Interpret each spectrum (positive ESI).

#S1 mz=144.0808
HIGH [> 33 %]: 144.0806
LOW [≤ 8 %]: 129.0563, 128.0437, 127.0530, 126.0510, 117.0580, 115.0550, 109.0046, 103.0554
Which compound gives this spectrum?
Composition C10H10N+; not identified further. tR 81 s.

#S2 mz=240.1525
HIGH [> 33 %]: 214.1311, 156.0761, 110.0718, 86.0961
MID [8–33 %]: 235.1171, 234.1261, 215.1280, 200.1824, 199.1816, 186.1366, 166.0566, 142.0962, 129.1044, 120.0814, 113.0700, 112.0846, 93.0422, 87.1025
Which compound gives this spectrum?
By mass alone: 120.0814 C8H10N+, 86.0961 C5H12N+. No formula scored well. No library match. tR 83 s.

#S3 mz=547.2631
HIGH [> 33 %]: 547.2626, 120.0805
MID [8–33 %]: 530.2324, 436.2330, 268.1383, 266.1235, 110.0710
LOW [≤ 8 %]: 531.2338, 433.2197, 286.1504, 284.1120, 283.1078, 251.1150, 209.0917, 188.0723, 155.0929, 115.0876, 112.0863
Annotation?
Likely formula C24H34N8O7 ([M+H]+, ion C24H35N8O7+). Class: Polypeptides. This scan alone may not settle the call. tR 81 s.
Peak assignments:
- m/z 110.0710 C5H8N3+
- m/z 112.0863 C5H10N3+
- m/z 115.0876 C5H11N2O+
- m/z 120.0805 C8H10N+
- m/z 155.0929 C6H11N4O+
- m/z 209.0917 C10H13N2O3+
- m/z 283.1078 C16H15N2O3+
- m/z 286.1504 C11H20N5O4+
- m/z 433.2197 C20H29N6O5+
- m/z 530.2324 C24H32N7O7+ loss of NH3
- m/z 531.2338 C23H31N8O7+ loss of CH4
- m/z 547.2626 C24H35N8O7+ precursor
Chance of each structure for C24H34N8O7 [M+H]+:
- 0.14 N=C(N)NCCCC(NC(=O)C1CCC(=O)N1)C(=O)NC(Cc1ccccc1)C(=O)NC(CC(N)=O)C(=O)O (in silico)
- 0.86 something else

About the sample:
Study organism: Homo sapiens
Acquired on: maXis
Extract: SPE, 100% methanol elution
Setting: anaerobic
Material: culture supernatant
Medium: tryptic soy broth
Method: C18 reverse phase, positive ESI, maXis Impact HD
Project: HMP cultures full set
Keywords: bacteria, cultures, gut
